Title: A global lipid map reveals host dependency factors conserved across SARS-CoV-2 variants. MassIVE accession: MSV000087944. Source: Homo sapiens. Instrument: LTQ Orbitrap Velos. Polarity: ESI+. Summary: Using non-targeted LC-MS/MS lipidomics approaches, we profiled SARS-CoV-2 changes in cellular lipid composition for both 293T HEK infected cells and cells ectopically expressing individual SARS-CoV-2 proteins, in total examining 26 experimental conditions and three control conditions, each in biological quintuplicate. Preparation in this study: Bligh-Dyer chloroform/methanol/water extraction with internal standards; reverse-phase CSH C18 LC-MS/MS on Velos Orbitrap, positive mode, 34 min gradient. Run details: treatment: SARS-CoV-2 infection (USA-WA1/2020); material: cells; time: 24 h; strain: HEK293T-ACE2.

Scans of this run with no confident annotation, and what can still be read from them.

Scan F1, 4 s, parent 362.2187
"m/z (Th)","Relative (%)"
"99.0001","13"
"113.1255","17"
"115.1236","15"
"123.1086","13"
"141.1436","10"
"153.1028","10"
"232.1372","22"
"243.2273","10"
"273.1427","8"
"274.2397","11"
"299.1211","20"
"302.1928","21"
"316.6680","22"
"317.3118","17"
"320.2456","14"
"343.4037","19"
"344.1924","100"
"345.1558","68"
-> Fragments with one fitting formula: 153.1028 C8H13N2O+, 115.1236 C6H15N2+.

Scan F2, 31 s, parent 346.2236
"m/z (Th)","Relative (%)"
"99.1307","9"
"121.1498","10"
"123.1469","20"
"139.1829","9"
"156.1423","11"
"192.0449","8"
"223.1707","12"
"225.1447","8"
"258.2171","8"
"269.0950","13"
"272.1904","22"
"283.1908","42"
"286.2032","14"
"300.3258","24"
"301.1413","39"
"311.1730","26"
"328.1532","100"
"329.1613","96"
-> Precursor loses C2H4O2 to 286.2032.

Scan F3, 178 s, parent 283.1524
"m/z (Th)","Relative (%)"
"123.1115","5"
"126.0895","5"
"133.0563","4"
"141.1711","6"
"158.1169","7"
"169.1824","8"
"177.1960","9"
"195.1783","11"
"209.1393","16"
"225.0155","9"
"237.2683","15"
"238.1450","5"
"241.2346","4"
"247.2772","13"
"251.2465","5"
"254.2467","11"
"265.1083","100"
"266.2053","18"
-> Best ion formula, uncertain: C13H24NaO5+. Another ion of the same compound would help confirm this. Much of the strong signal is not assigned to this ion.

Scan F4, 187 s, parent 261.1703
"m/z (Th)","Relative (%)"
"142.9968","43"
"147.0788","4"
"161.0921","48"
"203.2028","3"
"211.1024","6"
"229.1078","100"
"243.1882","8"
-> Ion formula C13H25O5+; adduct and structure open. A better scan would help confirm this. Much of the strong signal is not assigned to this ion.

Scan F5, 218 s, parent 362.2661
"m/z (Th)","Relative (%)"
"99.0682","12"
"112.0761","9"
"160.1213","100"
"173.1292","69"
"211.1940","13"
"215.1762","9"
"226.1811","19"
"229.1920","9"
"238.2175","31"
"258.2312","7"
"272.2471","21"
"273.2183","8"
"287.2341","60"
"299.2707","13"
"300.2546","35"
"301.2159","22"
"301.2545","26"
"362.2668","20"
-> Candidate ion formulas, none certain: C17H36N3O5+, score 0.22. Precursor loses C2H5NO2 to 287.2341. Fragments with one fitting formula: 173.1292 C8H17N2O2+, 112.0761 C6H10NO+.

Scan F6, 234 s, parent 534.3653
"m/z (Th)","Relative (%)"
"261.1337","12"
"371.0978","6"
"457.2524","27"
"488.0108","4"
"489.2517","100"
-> Ion formula C27H52NO9+; adduct and structure open. A better scan would help confirm this. Much of the strong signal is not assigned to this ion.

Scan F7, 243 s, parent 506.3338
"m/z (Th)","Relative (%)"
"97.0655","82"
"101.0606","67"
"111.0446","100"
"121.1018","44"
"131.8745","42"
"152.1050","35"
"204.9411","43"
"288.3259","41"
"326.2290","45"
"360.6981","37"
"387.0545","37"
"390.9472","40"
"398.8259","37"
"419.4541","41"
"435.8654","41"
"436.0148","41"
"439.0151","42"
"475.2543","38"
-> Best ion formula, uncertain: C25H48NO9+. Another ion of the same compound would help confirm this. Much of the strong signal is not assigned to this ion.

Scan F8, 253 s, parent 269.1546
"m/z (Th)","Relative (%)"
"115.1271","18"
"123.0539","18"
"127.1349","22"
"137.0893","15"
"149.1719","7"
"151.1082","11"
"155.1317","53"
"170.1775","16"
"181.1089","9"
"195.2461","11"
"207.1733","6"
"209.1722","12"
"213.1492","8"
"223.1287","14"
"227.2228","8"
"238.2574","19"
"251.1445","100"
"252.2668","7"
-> Best ion formula, uncertain: C18H21O2+. Much of the strong signal is not assigned to this ion.

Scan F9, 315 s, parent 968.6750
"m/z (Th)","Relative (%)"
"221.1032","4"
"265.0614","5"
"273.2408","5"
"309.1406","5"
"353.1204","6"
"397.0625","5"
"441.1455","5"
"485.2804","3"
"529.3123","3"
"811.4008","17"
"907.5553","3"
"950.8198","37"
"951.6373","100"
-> Ion formula C46H98NO19+; adduct and structure open. A better scan would help confirm this.

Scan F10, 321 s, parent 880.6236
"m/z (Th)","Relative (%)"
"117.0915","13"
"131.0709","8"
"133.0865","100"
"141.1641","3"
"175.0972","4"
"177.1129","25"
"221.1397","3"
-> Fragments with one fitting formula: 133.0865 C6H13O3+, 131.0709 C6H11O3+, 117.0915 C6H13O2+. Possible markers: 133.0865 (polyethylene glycol unit).

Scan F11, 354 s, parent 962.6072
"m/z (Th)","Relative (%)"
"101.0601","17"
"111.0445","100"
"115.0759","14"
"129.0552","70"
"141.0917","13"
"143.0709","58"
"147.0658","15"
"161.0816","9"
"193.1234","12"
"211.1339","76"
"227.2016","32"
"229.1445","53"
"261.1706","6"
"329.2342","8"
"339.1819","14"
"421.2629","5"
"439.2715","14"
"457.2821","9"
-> Fragments with one fitting formula: 161.0816 C7H13O4+, 147.0658 C6H11O4+, 143.0709 C7H11O3+, 141.0917 C8H13O2+, 129.0552 C6H9O3+, 115.0759 C6H11O2+, 111.0445 C6H7O2+, 101.0601 C5H9O2+.

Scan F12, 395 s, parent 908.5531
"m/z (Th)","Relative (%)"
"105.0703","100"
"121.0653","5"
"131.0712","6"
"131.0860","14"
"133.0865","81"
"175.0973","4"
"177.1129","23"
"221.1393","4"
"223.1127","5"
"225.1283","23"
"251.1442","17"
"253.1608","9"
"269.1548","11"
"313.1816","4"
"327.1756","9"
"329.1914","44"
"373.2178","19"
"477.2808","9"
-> Fragments with one fitting formula: 133.0865 C6H13O3+, 131.0860 C10H11+, 131.0712 C6H11O3+, 105.0703 C8H9+. Possible markers: 133.0865 (polyethylene glycol unit).

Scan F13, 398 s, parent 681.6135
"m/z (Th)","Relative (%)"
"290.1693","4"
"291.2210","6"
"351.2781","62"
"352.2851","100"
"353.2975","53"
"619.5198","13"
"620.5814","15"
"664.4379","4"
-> Candidate ion formulas, none certain: C41H81N2O5+, score 0.12.

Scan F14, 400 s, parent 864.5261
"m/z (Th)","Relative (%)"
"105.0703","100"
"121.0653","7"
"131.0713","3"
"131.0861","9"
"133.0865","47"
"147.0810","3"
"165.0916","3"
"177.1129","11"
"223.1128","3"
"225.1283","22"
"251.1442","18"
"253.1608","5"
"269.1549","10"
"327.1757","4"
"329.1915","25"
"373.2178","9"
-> Fragments with one fitting formula: 133.0865 C6H13O3+, 131.0861 C10H11+, 121.0653 C8H9O+, 105.0703 C8H9+. Possible markers: 133.0865 (polyethylene glycol unit).

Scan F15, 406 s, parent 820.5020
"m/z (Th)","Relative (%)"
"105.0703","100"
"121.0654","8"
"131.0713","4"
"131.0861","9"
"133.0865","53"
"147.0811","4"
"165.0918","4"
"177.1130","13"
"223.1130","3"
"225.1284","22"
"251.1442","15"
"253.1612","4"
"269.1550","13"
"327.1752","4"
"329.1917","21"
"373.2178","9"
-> Fragments with one fitting formula: 133.0865 C6H13O3+, 131.0861 C10H11+, 121.0654 C8H9O+, 105.0703 C8H9+. Possible markers: 133.0865 (polyethylene glycol unit).
